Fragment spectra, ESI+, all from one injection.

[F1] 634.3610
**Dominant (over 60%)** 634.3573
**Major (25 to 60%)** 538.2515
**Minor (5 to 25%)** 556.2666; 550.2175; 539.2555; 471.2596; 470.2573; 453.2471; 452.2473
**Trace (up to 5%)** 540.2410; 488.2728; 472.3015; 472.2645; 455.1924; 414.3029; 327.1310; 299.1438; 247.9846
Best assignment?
Ion formula probably C32H53NNaO10+. Another ion of the same compound would help confirm this. RT 4.8 min.

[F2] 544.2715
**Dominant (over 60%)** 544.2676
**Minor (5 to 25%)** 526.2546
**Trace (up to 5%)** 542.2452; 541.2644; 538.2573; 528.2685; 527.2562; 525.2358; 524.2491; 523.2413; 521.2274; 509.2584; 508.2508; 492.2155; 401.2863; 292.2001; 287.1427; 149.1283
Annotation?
Ion formula probably C31H39NNaO6+. RT 4.9 min.

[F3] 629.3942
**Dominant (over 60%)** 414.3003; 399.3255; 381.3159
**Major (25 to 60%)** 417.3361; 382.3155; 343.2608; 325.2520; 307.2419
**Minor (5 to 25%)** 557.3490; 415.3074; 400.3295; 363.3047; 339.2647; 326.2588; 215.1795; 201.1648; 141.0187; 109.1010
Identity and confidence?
The ion is C33H57O11+. Another ion of the same compound would help confirm this. RT 4.9 min.

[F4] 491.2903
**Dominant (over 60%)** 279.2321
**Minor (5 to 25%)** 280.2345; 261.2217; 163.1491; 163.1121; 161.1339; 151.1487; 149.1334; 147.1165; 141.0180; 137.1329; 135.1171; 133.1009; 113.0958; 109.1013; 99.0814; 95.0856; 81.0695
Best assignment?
Ion C24H43O10+, likely [M+H]+ of C24H42O10; structure open. Class: Fatty Acyls. Confidence 0.88. RT 5.0 min.
Chance of each structure for C24H42O10 [M+H]+: 12-Hydroxy-13-O-glucuronoside-octadec-9Z-enoate, CCCCCC(O)C(CC=CCCCCCCCC(=O)O)OC1OC(C(=O)O)C(O)C(O)C1O (0.10); 12-O-Glucuronoside-13-hydroxyoctadec-9Z-enoate, CCCCCC(OC1OC(C(=O)O)C(O)C(O)C1O)C(O)CC=CCCCCCCCC(=O)O (0.10); 9-Hydroxy-10-O-glucuronoside-12Z-octadecenoate, CCCCCC=CCC(OC1OC(C(=O)O)C(O)C(O)C1O)C(O)CCCCCCCC(=O)O (0.09); 10-Hydroxy-octadec-12Z-enoate-9-glucuronide, CCCCCC=CCC(O)C(CCCCCCCC(=O)O)OC1OC(C(=O)O)C(O)C(O)C1O (0.04); other (0.67)
Peaks: 81.0695: C6H9+; 95.0856: C7H11+; 99.0814: C6H11O+; 109.1013: C8H13+; 113.0958: C7H13O+; 133.1009: C10H13+; 135.1171: C10H15+; 137.1329: C10H17+; 141.0180: C6H5O4+; 147.1165: C11H15+; 149.1334: C11H17+; 151.1487: C11H19+; 163.1121: C11H15O+; 163.1491: C12H19+; 261.2217: C18H29O+; 279.2321: C18H31O2+

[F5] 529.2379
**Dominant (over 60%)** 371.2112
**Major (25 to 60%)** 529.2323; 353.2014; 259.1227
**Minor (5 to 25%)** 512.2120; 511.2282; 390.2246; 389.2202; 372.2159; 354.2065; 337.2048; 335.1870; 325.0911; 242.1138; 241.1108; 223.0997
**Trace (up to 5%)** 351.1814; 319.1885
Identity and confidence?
Ranked ion formulas (unconfirmed): C23H37N4O8S+ (score 0.30, explains 90%). Precursor loses C6H8O6 to 353.2014. RT 5.0 min.

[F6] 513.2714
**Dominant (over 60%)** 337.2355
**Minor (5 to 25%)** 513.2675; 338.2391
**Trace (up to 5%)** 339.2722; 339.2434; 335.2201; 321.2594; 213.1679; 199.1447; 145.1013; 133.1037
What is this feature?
Ion C24H42NaO10+, likely [M+Na]+ of C24H42O10; structure open. Confidence 0.76. RT 5.0 min.
Chance of each structure for C24H42O10 [M+Na]+: 10-Hydroxy-octadec-12Z-enoate-9-glucuronide, CCCCCC=CCC(O)C(CCCCCCCC(=O)O)OC1OC(C(=O)O)C(O)C(O)C1O (0.09); 9-Hydroxy-10-O-glucuronoside-12Z-octadecenoate, CCCCCC=CCC(OC1OC(C(=O)O)C(O)C(O)C1O)C(O)CCCCCCCC(=O)O (0.07); 12-Hydroxy-13-O-glucuronoside-octadec-9Z-enoate, CCCCCC(O)C(CC=CCCCCCCCC(=O)O)OC1OC(C(=O)O)C(O)C(O)C1O (0.06); 12-O-Glucuronoside-13-hydroxyoctadec-9Z-enoate, CCCCCC(OC1OC(C(=O)O)C(O)C(O)C1O)C(O)CC=CCCCCCCCC(=O)O (0.06); other (0.72)
Peaks: 337.2355: C18H34NaO4+; 513.2675: C24H42NaO10+ (precursor)

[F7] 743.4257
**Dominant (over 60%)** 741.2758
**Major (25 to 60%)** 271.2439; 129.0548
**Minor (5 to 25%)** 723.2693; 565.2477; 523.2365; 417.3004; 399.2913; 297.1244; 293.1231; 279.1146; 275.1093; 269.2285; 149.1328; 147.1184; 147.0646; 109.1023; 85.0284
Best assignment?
Ion formula probably C38H63O14+. RT 5.2 min.

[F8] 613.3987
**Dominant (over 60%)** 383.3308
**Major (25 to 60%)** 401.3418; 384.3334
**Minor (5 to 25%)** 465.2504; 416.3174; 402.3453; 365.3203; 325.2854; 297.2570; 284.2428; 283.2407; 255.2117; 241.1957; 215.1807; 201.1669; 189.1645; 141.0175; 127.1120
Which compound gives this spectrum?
Tentatively cholestane-3,7,12,25-tetrol-3-glucuronide, CC(CCCC(C)(C)O)C1CCC2C3C(O)CC4CC(OC5OC(C(=O)O)C(O)C(O)C5O)CCC4(C)C3CC(O)C12C or a related isomer (C33H56O10, [M+H]+). Confidence 0.50. RT 5.2 min.
Chance of each structure for C33H56O10 [M+H]+: cholestane-3,7,12,25-tetrol-3-glucuronide, CC(CCCC(C)(C)O)C1CCC2C3C(O)CC4CC(OC5OC(C(=O)O)C(O)C(O)C5O)CCC4(C)C3CC(O)C12C (0.19); other (0.81)
Peaks: 127.1120: C8H15O+; 141.0175: C6H5O4+; 189.1645: C14H21+; 241.1957: C18H25+; 255.2117: C19H27+; 297.2570: C22H33+; 383.3308: C27H43O+; 401.3418: C27H45O2+

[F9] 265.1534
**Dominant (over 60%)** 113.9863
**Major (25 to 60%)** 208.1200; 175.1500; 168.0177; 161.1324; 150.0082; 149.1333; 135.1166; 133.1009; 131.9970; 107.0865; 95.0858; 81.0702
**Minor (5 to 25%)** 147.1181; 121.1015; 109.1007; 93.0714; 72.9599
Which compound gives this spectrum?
Small ions: 161.1324 C12H17+, 135.1166 C10H15+, 133.1009 C10H13+, 121.1015 C9H13+, 109.1007 C8H13+, 95.0858 C7H11+, 81.0702 C6H9+. RT 5.3 min.

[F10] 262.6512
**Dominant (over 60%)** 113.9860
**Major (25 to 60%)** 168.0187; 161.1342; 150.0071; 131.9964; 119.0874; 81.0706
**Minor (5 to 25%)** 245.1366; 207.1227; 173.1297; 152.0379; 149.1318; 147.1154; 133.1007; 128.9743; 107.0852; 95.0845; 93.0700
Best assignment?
Not annotated. RT 5.3 min.

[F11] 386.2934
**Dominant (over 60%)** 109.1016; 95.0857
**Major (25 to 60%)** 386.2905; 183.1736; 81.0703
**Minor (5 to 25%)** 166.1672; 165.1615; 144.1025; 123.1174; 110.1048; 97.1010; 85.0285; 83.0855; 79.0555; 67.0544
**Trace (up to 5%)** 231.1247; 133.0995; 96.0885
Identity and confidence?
Ion C21H40NO5+, likely [M+H]+ of C21H39NO5; structure open. Confidence 0.84. RT 5.3 min.
Peaks: 67.0544: C5H7+; 81.0703: C6H9+; 83.0855: C6H11+; 85.0285: C4H5O2+; 95.0857: C7H11+; 97.1010: C7H13+; 109.1016: C8H13+; 123.1174: C9H15+; 144.1025: C7H14NO2+; 183.1736: C12H23O+; 386.2905: C21H40NO5+ (precursor)

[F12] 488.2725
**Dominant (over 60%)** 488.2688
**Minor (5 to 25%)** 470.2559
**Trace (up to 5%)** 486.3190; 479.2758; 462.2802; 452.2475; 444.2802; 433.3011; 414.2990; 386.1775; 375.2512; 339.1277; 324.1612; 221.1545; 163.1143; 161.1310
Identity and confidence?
Precursor loses 2 H2O to 452.2475, CO2 to 444.2802. RT 5.4 min.

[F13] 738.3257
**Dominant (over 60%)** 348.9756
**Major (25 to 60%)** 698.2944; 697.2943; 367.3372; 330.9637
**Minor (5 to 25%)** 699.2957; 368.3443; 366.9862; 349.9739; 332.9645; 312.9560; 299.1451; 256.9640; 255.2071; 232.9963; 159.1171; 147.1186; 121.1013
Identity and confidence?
Small ions: 159.1171 C12H15+, 121.1013 C9H13+. RT 5.4 min.

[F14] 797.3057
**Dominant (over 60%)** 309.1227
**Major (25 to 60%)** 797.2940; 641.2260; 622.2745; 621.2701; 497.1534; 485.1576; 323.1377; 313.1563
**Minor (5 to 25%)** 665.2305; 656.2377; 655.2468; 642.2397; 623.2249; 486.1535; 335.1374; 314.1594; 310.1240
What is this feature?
Ion formula probably C40H46N4NaO12+. Confidence 0.74. RT 5.5 min.
Peaks: 309.1227: C18H17N2O3+; 323.1377: C17H20N2NaO3+; 335.1374: C18H20N2NaO3+; 655.2468: C31H40N2NaO12+; 665.2305: C32H38N2NaO12+; 797.2940: C40H46N4NaO12+ (precursor)

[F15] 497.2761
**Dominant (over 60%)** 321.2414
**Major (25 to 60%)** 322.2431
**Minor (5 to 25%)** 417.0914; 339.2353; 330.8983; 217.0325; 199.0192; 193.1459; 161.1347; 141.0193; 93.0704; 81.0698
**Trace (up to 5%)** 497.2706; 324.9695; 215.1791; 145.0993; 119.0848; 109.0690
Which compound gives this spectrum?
Precursor loses C6H8O6 to 321.2414. Small ions: 93.0704 C7H9+, 81.0698 C6H9+. RT 5.6 min.

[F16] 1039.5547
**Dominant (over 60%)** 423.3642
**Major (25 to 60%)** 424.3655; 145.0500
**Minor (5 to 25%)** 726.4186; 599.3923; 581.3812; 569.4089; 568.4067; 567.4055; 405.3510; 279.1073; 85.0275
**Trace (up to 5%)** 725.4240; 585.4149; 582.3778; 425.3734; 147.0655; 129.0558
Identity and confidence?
Likely 3-Rha(1-2)Ara(1-2)GluA-22-DDMP Soyasaponenol B (NMR), CC1=C(O)C(=O)CC(OC2CC(C)(C)CC3C4=CCC5C6(C)CCC(OC7OC(C(=O)O)C(O)C(O)C7OC7OCC(O)C(O)C7OC7OC(C)C(O)C(O)C7O)C(C)(CO)C6CCC5(C)C4(C)CCC23C)O1 or a close isomer (C53H82O20, [M+H]+). Confidence 0.77. RT 5.7 min.
Chance of each structure for C53H82O20 [M+H]+: 3-Rha(1-2)Ara(1-2)GluA-22-DDMP Soyasaponenol B (NMR), CC1=C(O)C(=O)CC(OC2CC(C)(C)CC3C4=CCC5C6(C)CCC(OC7OC(C(=O)O)C(O)C(O)C7OC7OCC(O)C(O)C7OC7OC(C)C(O)C(O)C7O)C(C)(CO)C6CCC5(C)C4(C)CCC23C)O1 (0.77); other (0.23)
Peaks: 85.0275: C4H5O2+; 145.0500: C6H9O4+; 147.0655: C6H11O4+; 279.1073: C11H19O8+; 405.3510: C30H45+; 423.3642: C30H47O+; 585.4149: C36H57O6+; 599.3923: C36H55O7+; 725.4240: C42H61O10+

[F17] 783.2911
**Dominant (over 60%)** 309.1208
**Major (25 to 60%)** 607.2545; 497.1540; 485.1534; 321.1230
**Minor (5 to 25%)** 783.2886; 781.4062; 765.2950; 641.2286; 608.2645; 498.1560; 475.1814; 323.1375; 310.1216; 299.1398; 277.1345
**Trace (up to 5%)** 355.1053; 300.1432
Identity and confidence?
Tentatively C=CC1=C(C)C(=Cc2[nH]c(Cc3[nH]c(C=C4NC(=O)C(C)=C4C=C)c(C)c3CCC(=O)O)c(CCC(=O)OC3C(O)OC(C(=O)O)C(O)C3O)c2C)NC1=O or a related isomer (C39H44N4O12, [M+Na]+). Another ion of the same compound would help confirm this. Confidence 0.51. RT 5.7 min.
Peaks: 277.1345: C18H17N2O+; 321.1230: C19H17N2O3+; 323.1375: C17H20N2NaO3+; 783.2886: C39H44N4NaO12+ (precursor)

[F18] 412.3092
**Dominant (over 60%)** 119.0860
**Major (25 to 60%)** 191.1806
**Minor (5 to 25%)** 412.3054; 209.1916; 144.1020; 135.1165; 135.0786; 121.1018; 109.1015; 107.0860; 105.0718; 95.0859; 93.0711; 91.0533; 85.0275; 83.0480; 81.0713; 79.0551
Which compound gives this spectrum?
Small ions: 144.1020 C7H14NO2+, 135.1165 C10H15+, 121.1018 C9H13+, 119.0860 C9H11+, 109.1015 C8H13+, 107.0860 C8H11+, 95.0859 C7H11+. RT 5.8 min.

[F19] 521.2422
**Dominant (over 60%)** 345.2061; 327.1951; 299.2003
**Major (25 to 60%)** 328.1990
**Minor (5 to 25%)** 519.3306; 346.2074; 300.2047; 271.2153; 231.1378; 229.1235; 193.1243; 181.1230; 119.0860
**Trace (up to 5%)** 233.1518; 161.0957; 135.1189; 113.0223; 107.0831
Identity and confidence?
Tentatively CCCCCc1cc(O)c2c(c1)OC(C)(C)C1CCC(C(=O)OC3OC(C(=O)O)C(O)C(O)C3O)=CC21 or a related isomer (C27H36O10, [M+H]+). Confidence 0.50. RT 5.8 min.
Chance of each structure for C27H36O10 [M+H]+: CCCCCc1cc(O)c2c(c1)OC(C)(C)C1CCC(C(=O)OC3OC(C(=O)O)C(O)C(O)C3O)=CC21 (0.42); CCCCCc1cc(OC2OC(C(=O)O)C(O)C(O)C2O)c2c(c1)OC(C)(C)C1CCC(C(=O)O)=CC21 (0.05); other (0.53)
Peaks: 119.0860: C9H11+; 161.0957: C11H13O+; 181.1230: C11H17O2+; 229.1235: C15H17O2+; 231.1378: C15H19O2+; 299.2003: C20H27O2+; 327.1951: C21H27O3+; 345.2061: C21H29O4+

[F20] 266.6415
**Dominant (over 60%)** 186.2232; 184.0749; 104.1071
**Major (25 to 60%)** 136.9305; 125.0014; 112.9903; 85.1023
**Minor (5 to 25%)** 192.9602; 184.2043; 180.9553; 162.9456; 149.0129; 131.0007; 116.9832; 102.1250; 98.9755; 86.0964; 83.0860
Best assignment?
Not annotated. RT 6.1 min.

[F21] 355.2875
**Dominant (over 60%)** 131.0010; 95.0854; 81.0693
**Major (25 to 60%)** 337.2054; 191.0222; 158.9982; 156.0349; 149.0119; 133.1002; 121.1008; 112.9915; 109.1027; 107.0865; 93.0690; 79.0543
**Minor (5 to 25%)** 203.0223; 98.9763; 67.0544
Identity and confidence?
The ion is C21H39O4+. RT 6.2 min.

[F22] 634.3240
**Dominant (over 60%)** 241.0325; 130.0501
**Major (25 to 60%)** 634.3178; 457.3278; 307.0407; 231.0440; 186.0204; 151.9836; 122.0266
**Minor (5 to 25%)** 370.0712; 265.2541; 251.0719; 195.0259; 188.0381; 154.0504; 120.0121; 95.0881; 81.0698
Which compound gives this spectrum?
Small ions: 154.0504 C7H8NO3+, 130.0501 C5H8NO3+, 81.0698 C6H9+. RT 6.3 min.

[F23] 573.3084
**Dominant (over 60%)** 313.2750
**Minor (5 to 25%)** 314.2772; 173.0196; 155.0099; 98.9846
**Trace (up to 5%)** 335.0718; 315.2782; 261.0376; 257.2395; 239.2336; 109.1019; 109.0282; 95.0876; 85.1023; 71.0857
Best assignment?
Probably LPI 16:0, C25H49O12P, as [M+H]+. Confidence 0.89. RT 6.3 min.
Peaks: 98.9846: H4O4P+; 155.0099: C3H8O5P+; 261.0376: C6H14O9P+; 313.2750: C19H37O3+

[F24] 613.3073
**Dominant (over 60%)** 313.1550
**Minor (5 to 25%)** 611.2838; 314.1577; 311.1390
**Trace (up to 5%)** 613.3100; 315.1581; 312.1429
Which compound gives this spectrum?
Tentatively C=CC1=C(C)C(=Cc2[nH]c(Cc3[nH]c(C=C4NC(=O)C(C=C)=C4C)c(C)c3CCC(=O)OC)c(CCC(=O)OC)c2C)NC1=O or a related isomer (C35H40N4O6, [M+H]+). Class: Tetrapyrroles and derivatives. Confidence 0.50. RT 6.6 min.
Chance of each structure for C35H40N4O6 [M+H]+: C=CC1=C(C)C(=Cc2[nH]c(Cc3[nH]c(C=C4NC(=O)C(C)=C4C=C)c(C)c3CCC(=O)OC)c(CCC(=O)OC)c2C)NC1=O (0.30); C=CC1=C(C)C(=O)NC1=Cc1[nH]c(Cc2[nH]c(C=C3NC(=O)C(C)=C3C=C)c(C)c2CCC(=O)OC)c(CCC(=O)OC)c1C (0.17); C=CC1=C(C)C(=Cc2[nH]c(Cc3[nH]c(C=C4NC(=O)C(C=C)=C4C)c(C)c3C(C)CC(=O)O)c(C(C)CC(=O)O)c2C)NC1=O (0.08); C=CC1=C(C)C(=Cc2[nH]c(Cc3[nH]c(C=C4NC(=O)C(C=C)=C4C)c(C)c3CCC(=O)OC)c(CCC(=O)OC)c2C)NC1=O (0.07); C=CC1=C(C)C(=O)NC1=Cc1[nH]c(Cc2[nH]c(C=C3NC(=O)C(C)=C3C=C)c(C)c2CC(C)C(=O)O)c(CC(C)C(=O)O)c1C (0.04); other (0.34)
Peaks: 311.1390: C18H19N2O3+; 313.1550: C18H21N2O3+

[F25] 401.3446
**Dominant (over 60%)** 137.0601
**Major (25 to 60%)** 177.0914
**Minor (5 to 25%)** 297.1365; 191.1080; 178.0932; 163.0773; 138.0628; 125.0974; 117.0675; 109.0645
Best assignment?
Ranked ion formulas (unconfirmed): C27H45O2+ (score 0.71, explains 46%). Assuming C27H45O2+: peaks explained: 177.0914 C11H13O2+, 137.0601 C8H9O2+, 109.0645 C7H9O+. RT 7.0 min.

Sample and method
Organism: Homo sapiens
Mass spectrometer: maXis
Preparation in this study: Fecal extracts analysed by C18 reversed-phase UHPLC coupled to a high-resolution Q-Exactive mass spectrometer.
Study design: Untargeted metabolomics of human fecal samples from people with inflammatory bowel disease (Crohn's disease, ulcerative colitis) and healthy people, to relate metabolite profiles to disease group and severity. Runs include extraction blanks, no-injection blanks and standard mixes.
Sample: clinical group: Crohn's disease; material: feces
Project: IBD Severity Part 2 Human Samples
